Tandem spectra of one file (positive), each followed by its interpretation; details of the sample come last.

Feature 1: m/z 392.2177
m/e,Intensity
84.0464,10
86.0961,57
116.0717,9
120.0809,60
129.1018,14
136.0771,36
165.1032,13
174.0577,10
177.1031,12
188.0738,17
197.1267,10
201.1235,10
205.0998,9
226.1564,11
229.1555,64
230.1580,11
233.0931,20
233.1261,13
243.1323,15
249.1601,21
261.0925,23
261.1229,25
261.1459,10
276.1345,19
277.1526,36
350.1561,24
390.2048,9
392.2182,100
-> Tentatively Tyr-Ile-Pro, CCC(C)C(NC(=O)C(N)Cc1ccc(O)cc1)C(=O)N1CCCC1C(=O)O or a related isomer (C20H29N3O5, [M+H]+). Eluted at 2.5 min.
Possible structures for C20H29N3O5 [M+H]+ (probability): Tyr-Ile-Pro, CCC(C)C(NC(=O)C(N)Cc1ccc(O)cc1)C(=O)N1CCCC1C(=O)O (0.07) | Tyr-Leu-Pro, CC(C)CC(NC(=O)C(N)Cc1ccc(O)cc1)C(=O)N1CCCC1C(=O)O (0.07) | Tyr-Pro-Ile, CCC(C)C(NC(=O)C1CCCN1C(=O)C(N)Cc1ccc(O)cc1)C(=O)O (0.03) | something else (0.83)
Fragment ions: m/z 86.0961 C5H12N+ | m/z 116.0717 C5H10NO2+ | m/z 120.0809 C8H10N+ | m/z 129.1018 C6H13N2O+ | m/z 136.0771 C8H10NO+ | m/z 165.1032 C9H13N2O+ | m/z 177.1031 C10H13N2O+ | m/z 197.1267 C10H17N2O2+ | m/z 201.1235 C9H17N2O3+ | m/z 205.0998 C16H13+ | m/z 229.1555 C11H21N2O3+ | m/z 233.0931 C12H13N2O3+ | m/z 243.1323 C11H19N2O4+ | m/z 249.1601 C14H21N2O2+ | m/z 261.1229 C14H17N2O3+ | m/z 276.1345 C14H18N3O3+ | m/z 277.1526 C15H21N2O3+ | m/z 392.2182 precursor

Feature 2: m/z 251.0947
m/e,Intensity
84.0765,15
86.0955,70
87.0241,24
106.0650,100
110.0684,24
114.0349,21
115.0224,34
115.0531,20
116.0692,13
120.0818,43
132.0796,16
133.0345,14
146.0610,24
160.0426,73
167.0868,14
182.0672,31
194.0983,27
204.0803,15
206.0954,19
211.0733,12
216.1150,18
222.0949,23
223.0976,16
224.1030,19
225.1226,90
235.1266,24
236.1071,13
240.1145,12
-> Small ions: 86.0955 C5H12N+. Formula: undetermined. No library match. Eluted at 2.4 min.

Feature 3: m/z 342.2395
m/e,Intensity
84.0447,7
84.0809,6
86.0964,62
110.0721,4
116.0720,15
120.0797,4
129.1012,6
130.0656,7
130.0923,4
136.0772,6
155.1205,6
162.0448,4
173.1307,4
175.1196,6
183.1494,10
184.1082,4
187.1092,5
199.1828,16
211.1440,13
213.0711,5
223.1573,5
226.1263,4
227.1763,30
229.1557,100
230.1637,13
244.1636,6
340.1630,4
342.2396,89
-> [M+H]+ of C17H31N3O4; probably diprotin A, CCC(C)C(N)C(=O)N1CCCC1C(=O)NC(C(=O)O)C(C)CC or a near isomer. Likely class: Carboxylic acids and derivatives. Eluted at 2.6 min.
Possible structures for C17H31N3O4 [M+H]+ (probability): diprotin A, CCC(C)C(N)C(=O)N1CCCC1C(=O)NC(C(=O)O)C(C)CC (0.31) | Leu-Pro-Ile, CCC(C)C(NC(=O)C1CCCN1C(=O)C(N)CC(C)C)C(=O)O (0.06) | Ile-Pro-Leu, CCC(C)C(N)C(=O)N1CCCC1C(=O)NC(CC(C)C)C(=O)O (0.04) | Leu-Pro-Leu, CC(C)CC(N)C(=O)N1CCCC1C(=O)NC(CC(C)C)C(=O)O (0.03) | something else (0.56)
Fragment ions: m/z 84.0447 C4H6NO+ | m/z 84.0809 C5H10N+ | m/z 86.0964 C5H12N+ | m/z 110.0721 C5H8N3+ | m/z 116.0720 C5H10NO2+ | m/z 120.0797 C8H10N+ | m/z 129.1012 C6H13N2O+ | m/z 130.0656 C9H8N+ | m/z 136.0772 C8H10NO+ | m/z 183.1494 C10H19N2O+ | m/z 187.1092 C8H15N2O3+ | m/z 211.1440 C11H19N2O2+ | m/z 227.1763 C12H23N2O2+ | m/z 229.1557 C11H21N2O3+ | m/z 230.1637 C14H20N3+ | m/z 244.1636 C11H22N3O3+ | m/z 342.2396 precursor

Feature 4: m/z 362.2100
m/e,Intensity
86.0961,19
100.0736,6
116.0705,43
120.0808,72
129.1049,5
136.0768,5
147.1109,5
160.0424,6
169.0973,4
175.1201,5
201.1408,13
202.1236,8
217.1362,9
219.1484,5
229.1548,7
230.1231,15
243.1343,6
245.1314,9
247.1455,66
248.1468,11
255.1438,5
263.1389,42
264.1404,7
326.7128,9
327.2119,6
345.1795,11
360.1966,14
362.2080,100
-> Tentatively Val-Phe-Pro, CC(C)C(N)C(=O)NC(Cc1ccccc1)C(=O)N1CCCC1C(=O)O or a related isomer (C19H27N3O4, [M+H]+). Likely class: Carboxylic acids and derivatives. Eluted at 2.5 min.
Fragment ions: m/z 86.0961 C5H12N+ | m/z 116.0705 C5H10NO2+ | m/z 120.0808 C8H10N+ | m/z 136.0768 C8H10NO+ | m/z 169.0973 C8H13N2O2+ | m/z 202.1236 C13H16NO+ | m/z 219.1484 C13H19N2O+ | m/z 229.1548 C11H21N2O3+ | m/z 243.1343 C11H19N2O4+ | m/z 247.1455 C14H19N2O2+ | m/z 263.1389 C14H19N2O3+ | m/z 345.1795 C19H25N2O4+ | m/z 362.2080 precursor

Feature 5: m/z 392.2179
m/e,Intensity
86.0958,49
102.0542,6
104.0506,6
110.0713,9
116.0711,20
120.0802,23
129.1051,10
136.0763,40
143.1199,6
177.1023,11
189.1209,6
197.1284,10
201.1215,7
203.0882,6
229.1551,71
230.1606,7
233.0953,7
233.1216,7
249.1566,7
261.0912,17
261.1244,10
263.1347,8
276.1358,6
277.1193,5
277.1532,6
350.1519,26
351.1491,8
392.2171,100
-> Tentatively Tyr-Pro-Ile, CCC(C)C(NC(=O)C1CCCN1C(=O)C(N)Cc1ccc(O)cc1)C(=O)O or a related isomer (C20H29N3O5, [M+H]+). Eluted at 2.5 min.
Possible structures for C20H29N3O5 [M+H]+ (probability): Tyr-Pro-Ile, CCC(C)C(NC(=O)C1CCCN1C(=O)C(N)Cc1ccc(O)cc1)C(=O)O (0.07) | Tyr-Pro-Leu, CC(C)CC(NC(=O)C1CCCN1C(=O)C(N)Cc1ccc(O)cc1)C(=O)O (0.04) | something else (0.89)
Fragment ions: m/z 86.0958 C5H12N+ | m/z 102.0542 C4H8NO2+ | m/z 104.0506 C7H6N+ | m/z 110.0713 C5H8N3+ | m/z 116.0711 C5H10NO2+ | m/z 120.0802 C8H10N+ | m/z 136.0763 C8H10NO+ | m/z 177.1023 C10H13N2O+ | m/z 197.1284 C10H17N2O2+ | m/z 201.1215 C9H17N2O3+ | m/z 229.1551 C11H21N2O3+ | m/z 233.0953 C17H13O+ | m/z 277.1532 C15H21N2O3+ | m/z 392.2171 precursor

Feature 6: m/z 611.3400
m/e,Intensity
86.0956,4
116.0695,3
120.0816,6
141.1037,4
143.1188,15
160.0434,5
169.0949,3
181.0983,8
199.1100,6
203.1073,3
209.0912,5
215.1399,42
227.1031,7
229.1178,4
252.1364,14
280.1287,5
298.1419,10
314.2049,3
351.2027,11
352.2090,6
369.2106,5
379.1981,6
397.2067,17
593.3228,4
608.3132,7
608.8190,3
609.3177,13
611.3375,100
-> Small ions: 141.1037 C7H13N2O+, 116.0695 C5H10NO2+, 86.0956 C5H12N+. Formula: undetermined. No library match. Eluted at 2.5 min.

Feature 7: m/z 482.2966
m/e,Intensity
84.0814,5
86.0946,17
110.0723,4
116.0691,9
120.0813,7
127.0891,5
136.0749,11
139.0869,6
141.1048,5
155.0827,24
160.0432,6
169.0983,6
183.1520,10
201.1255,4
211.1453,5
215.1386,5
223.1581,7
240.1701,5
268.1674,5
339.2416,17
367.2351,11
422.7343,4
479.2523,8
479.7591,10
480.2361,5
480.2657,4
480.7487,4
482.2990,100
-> Likely formula C23H39N5O6 ([M+H]+, ion C23H40N5O6+). Likely class: Polypeptides. This scan alone may not settle the call. Eluted at 2.5 min.
Fragment ions: m/z 84.0814 C5H10N+ | m/z 86.0946 C5H12N+ | m/z 120.0813 C8H10N+ | m/z 136.0749 C8H10NO+ | m/z 139.0869 C7H11N2O+ | m/z 155.0827 C7H11N2O2+ | m/z 169.0983 C8H13N2O2+ | m/z 211.1453 C11H19N2O2+ | m/z 215.1386 C10H19N2O3+ | m/z 240.1701 C12H22N3O2+ | m/z 268.1674 C13H22N3O3+ | m/z 367.2351 C18H31N4O4+ | m/z 482.2990 precursor

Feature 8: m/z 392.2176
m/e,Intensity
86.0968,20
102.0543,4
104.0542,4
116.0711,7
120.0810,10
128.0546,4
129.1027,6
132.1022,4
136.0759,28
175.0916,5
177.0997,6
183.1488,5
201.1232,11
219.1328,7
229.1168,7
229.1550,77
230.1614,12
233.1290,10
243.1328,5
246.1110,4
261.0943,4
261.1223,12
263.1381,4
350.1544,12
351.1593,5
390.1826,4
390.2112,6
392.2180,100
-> Tentatively Tyr-Pro-Ile, CCC(C)C(NC(=O)C1CCCN1C(=O)C(N)Cc1ccc(O)cc1)C(=O)O or a related isomer (C20H29N3O5, [M+H]+). Eluted at 2.5 min.
Possible structures for C20H29N3O5 [M+H]+ (probability): Tyr-Pro-Ile, CCC(C)C(NC(=O)C1CCCN1C(=O)C(N)Cc1ccc(O)cc1)C(=O)O (0.07) | Tyr-Pro-Leu, CC(C)CC(NC(=O)C1CCCN1C(=O)C(N)Cc1ccc(O)cc1)C(=O)O (0.04) | something else (0.89)
Fragment ions: m/z 86.0968 C5H12N+ | m/z 102.0543 C4H8NO2+ | m/z 116.0711 C5H10NO2+ | m/z 120.0810 C8H10N+ | m/z 129.1027 C6H13N2O+ | m/z 132.1022 C6H14NO2+ | m/z 136.0759 C8H10NO+ | m/z 183.1488 C10H19N2O+ | m/z 201.1232 C9H17N2O3+ | m/z 219.1328 C9H19N2O4+ | m/z 229.1168 C10H17N2O4+ | m/z 229.1550 C11H21N2O3+ | m/z 233.1290 C13H17N2O2+ | m/z 243.1328 C11H19N2O4+ | m/z 246.1110 C14H16NO3+ | m/z 261.1223 C14H17N2O3+ | m/z 263.1381 C14H19N2O3+

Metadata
Source: Mus musculus
Mass spectrometer: maXis
Preparation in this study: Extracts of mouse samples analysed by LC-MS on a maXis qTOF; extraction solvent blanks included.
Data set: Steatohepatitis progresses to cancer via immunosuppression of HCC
